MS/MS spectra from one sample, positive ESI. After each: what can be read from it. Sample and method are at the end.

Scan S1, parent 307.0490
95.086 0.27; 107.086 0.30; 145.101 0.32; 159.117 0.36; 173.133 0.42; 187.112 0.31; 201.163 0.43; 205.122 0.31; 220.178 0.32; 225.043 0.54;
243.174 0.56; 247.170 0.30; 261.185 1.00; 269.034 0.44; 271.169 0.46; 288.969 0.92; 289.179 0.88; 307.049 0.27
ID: Likely metal adduct ion. A better scan would help confirm this. (p = 0.86). Elutes at 540 s.

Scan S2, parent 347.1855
95.086 0.14 "C7H11+"; 107.086 0.13 "C8H11+"; 119.086 0.12 "C9H11+"; 121.101 0.13 "C9H13+"; 145.101 0.13 "C11H13+"; 159.117 0.32 "C12H15+"; 171.117 0.13 "C13H15+"; 183.117 0.13 "C14H15+"; 237.164 0.12 "C18H21+"; 241.160 0.19 "C17H21O+";
255.175 0.16 "C18H23O+ (loss of C2H4O4)"; 269.154 0.17 "C18H21O2+ (loss of C2H6O3)"; 283.171 0.34; 285.185 0.15 "C19H25O2+ (loss of CH2O3)"; 301.180 0.38 "C19H25O3+ (loss of CH2O2)"; 311.164 0.22 "C20H23O3+ (loss of 2 H2O)"; 329.177 0.66; 347.184 1.00 "C20H27O5+ precursor"
ID: Composition C20H27O5+; not identified further. (p = 1.00). Elutes at 542 s.

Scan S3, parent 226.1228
84.960 0.14; 91.054 1.00 "C7H7+"; 102.970 0.03; 114.956 0.02; 116.002 0.01; 116.972 0.02; 117.980 0.03; 120.981 0.02; 134.012 0.01; 143.997 0.05;
148.076 0.07 "C9H10NO+ (loss of C6H6)"; 161.970 0.05; 162.008 0.22; 180.018 0.03; 180.175 0.02; 181.101 0.10 "C14H13+ (loss of CH3NO)"; 185.024 0.01; 226.123 0.16 "C15H16NO+ precursor"
ID: Ion formula probably C15H16NO+. (p = 0.82). Elutes at 545 s.

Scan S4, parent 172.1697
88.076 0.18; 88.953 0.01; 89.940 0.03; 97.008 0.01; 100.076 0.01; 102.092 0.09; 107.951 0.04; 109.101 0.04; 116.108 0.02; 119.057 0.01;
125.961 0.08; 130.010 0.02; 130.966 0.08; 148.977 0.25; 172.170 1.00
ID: C10H22NO+; most likely C10H21NO as [M+H]+. No structure assigned. Elutes at 546 s.

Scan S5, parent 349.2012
83.049 0.16 "C5H7O+"; 95.086 0.15 "C7H11+"; 121.102 0.15 "C9H13+"; 171.117 0.24 "C13H15+"; 172.120 0.28; 225.164 0.14 "C17H21+"; 267.174 0.14 "C19H23O+ (loss of CH6O4)"; 271.170 0.27 "C18H23O2+ (loss of C2H6O3)"; 272.173 0.23; 285.138 1.00;
285.185 0.42 "C19H25O2+ (loss of CH2O2 + H2O)"; 303.149 0.48; 303.191 0.16; 313.180 0.35 "C20H25O3+ (loss of 2 H2O)"; 326.099 0.44; 331.191 0.53 "C20H27O4+ (loss of H2O)"; 332.195 0.29; 349.200 0.53 "C20H29O5+ precursor"
ID: C20H29O5+; most likely C20H28O5 as [M+H]+. No structure assigned. (p = 0.74). Elutes at 548 s.

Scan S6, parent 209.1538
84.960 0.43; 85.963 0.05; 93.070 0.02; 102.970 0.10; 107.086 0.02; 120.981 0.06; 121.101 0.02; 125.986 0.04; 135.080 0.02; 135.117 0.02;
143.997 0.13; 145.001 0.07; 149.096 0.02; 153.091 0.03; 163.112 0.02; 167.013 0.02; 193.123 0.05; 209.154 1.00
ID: Composition C13H21O2+; not identified further. A better scan would help confirm this. Elutes at 553 s.

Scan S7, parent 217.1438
79.054 0.09 "C6H7+"; 81.070 0.05 "C6H9+"; 83.086 0.19 "C6H11+"; 93.070 0.07 "C7H9+"; 97.101 0.70 "C7H13+"; 107.086 0.30 "C8H11+"; 109.101 0.02; 111.081 0.03; 125.096 1.00 "C8H13O+ (loss of C3H8O3)"; 135.081 0.24 "C9H11O+ (loss of C2H10O3)";
143.107 0.03; 153.091 0.19 "C9H13O2+ (loss of C2H8O2)"; 157.123 0.09 "C9H17O2+ (*CCCCCCCC(=O)OC)"; 171.102 0.04; 171.117 0.03; 185.117 0.02; 203.128 0.53 "C10H19O4+ (loss of CH2)"; 217.142 0.08 "C11H21O4+ precursor"
ID: Likely Dimethyl azelate, COC(=O)CCCCCCCC(=O)OC (C11H20O4, [M+H]+). Class: Fatty Acyls. (p = 0.71). Elutes at 557 s.
Candidates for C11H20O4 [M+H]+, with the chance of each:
  Dimethyl azelate, COC(=O)CCCCCCCC(=O)OC, p=0.71
  10-Methoxy-10-oxodecanoic acid, COC(=O)CCCCCCCCC(=O)O, p=0.04
  none of these, p=0.25

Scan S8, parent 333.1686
107.086 0.11 "C8H11+"; 121.101 0.12 "C9H13+"; 159.117 0.13 "C12H15+"; 171.117 0.12 "C13H15+"; 173.132 0.10 "C13H17+"; 213.128 0.12 "C15H17O+"; 217.123 0.09 "C14H17O2+"; 231.138 0.12 "C15H19O2+"; 259.133 0.14 "C16H19O3+ (loss of C3H6O2)"; 269.156 0.12;
269.188 0.11; 273.185 0.27; 287.165 0.13 "C18H23O3+ (loss of CH2O2)"; 287.201 0.26; 297.185 0.11; 315.159 0.23 "C19H23O4+ (loss of H2O)"; 315.196 0.19; 333.169 1.00 "C19H25O5+ precursor"
ID: Composition C19H25O5+; not identified further. A better scan would help confirm this. (p = 0.92). Elutes at 558 s.

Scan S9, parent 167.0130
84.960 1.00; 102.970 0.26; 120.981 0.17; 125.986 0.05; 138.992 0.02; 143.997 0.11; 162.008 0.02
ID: Likely inorganic or metal-containing ion. (p = 0.80). Elutes at 563 s.

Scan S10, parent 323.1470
95.086 0.05 "C7H11+"; 107.085 0.05 "C8H11+"; 109.101 0.04 "C8H13+"; 119.085 0.05 "C9H11+"; 121.101 0.06 "C9H13+"; 133.101 0.07 "C10H13+"; 147.117 0.04 "C11H15+"; 159.118 0.05 "C12H15+"; 161.133 0.05 "C12H17+"; 245.154 0.05;
251.125 0.21 "C12H20NaO4+ (loss of C3H4O2)"; 259.170 0.06; 277.180 0.08; 277.216 0.04; 287.200 0.05; 305.175 0.09; 305.212 0.04; 323.147 1.00 "C15H24NaO6+ precursor"
ID: Ion formula probably C15H24NaO6+. (p = 0.72). Elutes at 565 s.

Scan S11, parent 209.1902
81.070 0.07 "C6H9+"; 83.086 0.17 "C6H11+"; 84.960 0.35; 85.101 0.13 "C6H13+"; 95.086 0.33 "C7H11+"; 102.970 0.07; 107.086 0.19 "C8H11+"; 109.101 0.17 "C8H13+"; 111.081 0.09 "C7H11O+ (loss of C7H14)"; 121.101 0.12 "C9H13+ (loss of C5H12O)";
125.096 0.34 "C8H13O+ (loss of C6H12)"; 135.117 0.30 "C10H15+ (loss of C4H10O)"; 143.997 0.12; 145.001 0.07; 153.128 0.62 "C10H17O+ (loss of C4H8)"; 167.143 0.11 "C11H19O+ (loss of C3H6)"; 191.179 0.08 "C14H23+ (loss of H2O)"; 209.190 1.00 "C14H25O+ precursor"
ID: Composition C14H25O+; not identified further. (p = 1.00). Elutes at 566 s.
Candidates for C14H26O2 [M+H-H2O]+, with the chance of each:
  2,4,7,9-Tetramethyl-5-decyne-4,7-diol, CC(C)CC(C)(O)C#CC(C)(O)CC(C)C, p=0.30
  none of these, p=0.70

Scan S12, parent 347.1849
95.086 0.09 "C7H11+"; 107.086 0.08 "C8H11+"; 119.085 0.07 "C9H11+"; 123.081 0.08 "C8H11O+"; 137.097 0.08 "C9H13O+"; 185.132 0.08 "C14H17+"; 197.133 0.07 "C15H17+"; 205.122 0.11 "C13H17O2+"; 223.149 0.07 "C17H19+"; 241.121 0.07;
271.166 0.09; 283.169 0.14 "C19H23O2+ (loss of CH2O2 + H2O)"; 301.181 0.22 "C19H25O3+ (loss of CH2O2)"; 311.165 0.16 "C20H23O3+ (loss of 2 H2O)"; 315.157 0.70; 329.175 0.29 "C20H25O4+ (loss of H2O)"; 329.212 0.08; 347.184 1.00 "C20H27O5+ precursor"
ID: Ion formula probably C20H27O5+. (p = 0.58). Elutes at 566 s.

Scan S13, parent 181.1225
81.070 0.05 "C6H9+"; 93.070 0.09 "C7H9+ (loss of C4H8O2)"; 95.086 0.10 "C7H11+ (loss of C4H6O2)"; 97.991 0.08; 107.086 0.09 "C8H11+ (loss of C3H6O2)"; 109.101 0.05 "C8H13+ (loss of C3H4O2)"; 111.081 0.21 "C7H11O+ (loss of C4H6O)"; 116.002 0.06; 116.972 0.23; 121.101 0.16 "C9H13+ (loss of C2H4O2)";
123.081 0.54 "C8H11O+ (loss of C3H6O)"; 125.096 0.04 "C8H13O+ (loss of C3H4O)"; 135.117 0.23 "C10H15+ (loss of CH2O2)"; 139.988 0.08; 140.068 0.33; 153.128 0.17 "C10H17O+ (loss of CO)"; 163.112 0.04 "C11H15O+ (loss of H2O)"; 181.122 1.00 "C11H17O2+ precursor"
ID: C11H17O2+; most likely C11H16O2 as [M+H]+. No structure assigned. (p = 0.72). Elutes at 568 s.

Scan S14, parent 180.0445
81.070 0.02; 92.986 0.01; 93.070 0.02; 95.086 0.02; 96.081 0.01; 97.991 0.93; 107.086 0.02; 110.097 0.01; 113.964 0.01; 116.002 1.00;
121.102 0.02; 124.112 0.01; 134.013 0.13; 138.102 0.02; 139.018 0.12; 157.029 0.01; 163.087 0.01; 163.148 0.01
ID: Probably not a sample metabolite as such: calcium adduct ion, CaC6H10N3O+. (p = 0.79). Elutes at 571 s.

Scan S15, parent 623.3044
97.101 0.02 "C7H13+"; 99.873 0.01; 123.081 0.04 "C8H11O+"; 125.096 0.04 "C8H13O+"; 189.113 0.03 "C9H17O4+"; 209.079 0.30 "C9H14NaO4+"; 211.094 0.10 "C9H16NaO4+"; 227.129 0.06; 239.194 0.01; 287.726 0.02;
417.679 0.02; 435.200 0.16 "C21H32NaO8+"; 437.215 0.11 "C21H34NaO8+"; 472.524 0.02; 623.305 1.00 "C30H48NaO12+ precursor"
ID: Ion formula probably C30H48NaO12+. (p = 0.58). Elutes at 571 s.

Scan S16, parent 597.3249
79.054 0.01 "C6H7+"; 81.070 0.01; 83.086 0.01 "C6H11+"; 97.101 0.05 "C7H13+"; 107.086 0.02 "C8H11+"; 125.096 0.07 "C8H13O+"; 143.107 0.01 "C8H15O2+"; 171.101 0.01 "C9H15O3+"; 183.099 0.05 "C8H16NaO3+"; 189.112 0.04 "C9H17O4+";
199.132 0.01; 211.094 0.12 "C9H16NaO4+"; 227.128 0.08 "C12H19O4+"; 249.109 0.02 "C12H18NaO4+"; 387.238 0.01 "C20H35O7+"; 409.220 0.20 "C20H34NaO7+"; 437.215 0.08 "C21H34NaO8+"; 597.325 1.00 "C29H50NaO11+ precursor"
ID: Ion formula probably C29H50NaO11+. Elutes at 573 s.

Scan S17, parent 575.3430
83.086 0.18 "C6H11+"; 97.101 0.75 "C7H13+"; 107.086 0.20 "C8H11+"; 109.102 0.08 "C8H13+"; 125.096 0.97 "C8H13O+"; 135.081 0.10 "C9H11O+"; 143.106 0.09 "C8H15O2+"; 153.091 0.25 "C9H13O2+"; 171.102 0.18 "C9H15O3+"; 189.112 1.00 "C9H17O4+";
227.128 0.97 "C12H19O4+"; 245.138 0.23 "C12H21O5+"; 369.227 0.49 "C20H33O6+"; 387.238 0.60 "C20H35O7+"; 397.223 0.12 "C21H33O7+"; 415.234 0.28 "C21H35O8+"; 539.322 0.23 "C29H47O9+ (loss of 2 H2O)"; 557.333 0.16 "C29H49O10+ (loss of H2O)"
ID: Ion formula probably C29H51O11+. Elutes at 573 s.

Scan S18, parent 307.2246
109.101 0.08 "C8H13+"; 119.086 0.06 "C9H11+"; 121.101 0.06 "C9H13+"; 159.117 0.05 "C12H15+"; 173.132 0.05; 187.148 0.07 "C14H19+"; 189.127 0.05; 201.164 0.06 "C15H21+"; 213.128 0.06; 229.159 0.07;
231.138 0.14; 243.175 0.09; 247.169 0.06; 249.183 0.77 "C14H26NaO2+ (loss of C3H6O)"; 261.186 0.09; 271.171 0.14; 289.181 0.32; 307.225 1.00 "C17H32NaO3+ precursor"
ID: Ion formula probably C17H32NaO3+. A better scan would help confirm this. (p = 0.84). Elutes at 578 s.

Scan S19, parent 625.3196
93.070 0.04 "C7H9+"; 97.101 0.05 "C7H13+"; 103.109 0.04; 125.096 0.06 "C8H13O+"; 189.114 0.05; 211.094 0.18 "C9H16NaO4+"; 227.128 0.07 "C12H19O4+"; 330.948 0.05; 336.229 0.04 "C20H32O4+•"; 437.215 0.15 "C21H34NaO8+";
479.917 0.05; 607.274 0.05; 625.320 1.00 "C30H50NaO12+ precursor"
ID: Ion formula probably C30H50NaO12+. Elutes at 579 s.

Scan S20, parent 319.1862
81.070 0.15 "C6H9+"; 83.049 0.29 "C5H7O+"; 83.086 0.12 "C6H11+"; 84.045 0.72 "C4H6NO+"; 86.060 0.24 "C4H8NO+"; 95.086 0.09 "C7H11+"; 107.086 0.36 "C8H11+"; 109.101 0.14 "C8H13+"; 115.039 0.10 "C5H7O3+"; 122.109 0.26;
123.117 1.00 "C9H15+"; 125.096 0.50 "C8H13O+"; 140.120 0.13; 170.118 0.17 "C9H16NO2+"; 273.185 0.08; 301.180 0.15; 301.214 0.08; 319.189 0.26 "C14H27N2O6+ precursor"
ID: C14H27N2O6+; most likely C14H23NO6 as [M+NH4]+. No structure assigned. Another ion of the same compound would help confirm this. (p = 0.86). Elutes at 586 s.

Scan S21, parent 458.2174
81.070 0.08 "C6H9+"; 95.086 0.16 "C7H11+"; 109.101 0.13 "C8H13+"; 121.101 0.09 "C9H13+"; 123.117 0.12 "C9H15+"; 135.117 0.12 "C10H15+"; 149.133 0.11 "C11H17+"; 180.029 0.10 "C8H6NO4+"; 191.180 0.32 "C14H23+"; 254.030 0.25 "C10H8NO7+";
266.030 0.18 "C11H8NO7+"; 286.070 0.07; 298.071 0.10 "C16H12NO5+"; 376.191 0.07 "C24H26NO3+ (loss of CH6O4)"; 378.207 0.08 "C24H28NO3+ (loss of CH4O4)"; 394.201 0.09 "C24H28NO4+ (loss of CH2O2 + H2O)"; 422.196 0.25 "C25H28NO5+ (loss of 2 H2O)"; 458.217 1.00 "C25H32NO7+ precursor"
ID: Tentatively Thallusin, CC1(C)CCCC2(C)C1CCC1(C)OC(C(=O)O)=C(c3ccc(C(=O)O)nc3C(=O)O)CC12 (C25H31NO7, [M+H]+). (p = 0.63). Elutes at 587 s.
Candidates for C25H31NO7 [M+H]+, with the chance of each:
  Thallusin, CC1(C)CCCC2(C)C1CCC1(C)OC(C(=O)O)=C(c3ccc(C(=O)O)nc3C(=O)O)CC12, p=0.63
  CC1(C)CCCC2(C)C1CCC1(C)OC(=C(C(=O)O)c3ccc(C(=O)O)nc3C(=O)O)CC12, p=0.06
  CC1(C)CCCC2(C)C1CCC1(C)OCC(=C(C(=O)O)c3ccc(C(=O)O)nc3C(=O)O)C12, p=0.04
  none of these, p=0.27

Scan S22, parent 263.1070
105.034 1.00 "C7H5O+"; 119.086 0.05; 121.101 0.07; 133.065 0.61 "C9H9O+"; 133.101 0.05; 161.097 0.10; 175.112 0.05; 177.091 0.05; 189.091 0.13; 193.086 0.18;
199.148 0.04; 203.144 0.09; 207.101 0.11; 217.159 0.05; 227.143 0.05; 234.067 0.04; 245.154 0.17; 263.106 0.78 "C18H15O2+ precursor"
ID: Ion formula probably C18H15O2+. Possibly formed in the source. (p = 0.85). Elutes at 595 s.

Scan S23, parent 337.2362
95.086 0.06 "C7H11+"; 109.101 0.13 "C8H13+"; 121.101 0.08 "C9H13+"; 123.081 0.07 "C8H11O+"; 125.060 0.06 "C7H9O2+"; 156.102 0.24; 171.118 0.06 "C13H15+"; 175.148 0.07 "C13H19+"; 185.133 0.07 "C14H17+"; 200.092 0.10;
217.160 0.09 "C15H21O+"; 245.154 0.44; 252.160 0.10; 263.164 0.10 "C16H23O3+ (loss of C4H10O)"; 269.187 0.20; 301.216 0.08 "C20H29O2+ (loss of 2 H2O)"; 319.227 0.12 "C20H31O3+ (loss of H2O)"; 337.238 1.00 "C20H33O4+ precursor"
ID: C20H33O4+; most likely C20H32O4 as [M+H]+. No structure assigned. (p = 0.84). Elutes at 596 s.

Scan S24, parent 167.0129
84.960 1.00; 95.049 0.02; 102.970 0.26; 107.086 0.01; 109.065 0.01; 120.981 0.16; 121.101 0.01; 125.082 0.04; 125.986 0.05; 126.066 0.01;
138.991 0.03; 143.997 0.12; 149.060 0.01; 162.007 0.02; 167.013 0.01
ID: Likely inorganic or metal-containing ion. (p = 0.80). Elutes at 596 s.

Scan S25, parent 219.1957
83.086 0.11 "C6H11+"; 89.060 1.00; 101.096 0.28 "C6H13O+"; 105.070 0.04; 107.070 0.17 "C4H11O3+"; 121.065 0.09; 121.102 0.04; 131.086 0.04; 133.102 0.05; 145.102 0.05;
145.123 0.07 "C8H17O2+ (loss of C4H10O)"; 159.117 0.06; 161.133 0.07; 163.133 0.07 "C8H19O3+ (loss of C4H8)"; 173.133 0.08; 177.128 0.07; 201.128 0.06; 201.164 0.05
ID: [M+H]+ of C12H26O3; a weak lead is 1-[2-(2-butoxyethoxy)ethoxy]butane, CCCCOCCOCCOCCCC or something close to it. Class: Organooxygen compounds. (p = 0.51). Elutes at 597 s.

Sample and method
Source given for the study: environmental samples
Acquired on: Q Exactive
Sample metadata: material: dissolved organic matter from seawater (PPL extract); method: C18 reverse phase, Q Exactive, positive ESI; extract: solid phase extraction (PPL), methanol
Study: Lab ETNP 2017 and 2018
Tags: DOM, marine metabolomes
MassIVE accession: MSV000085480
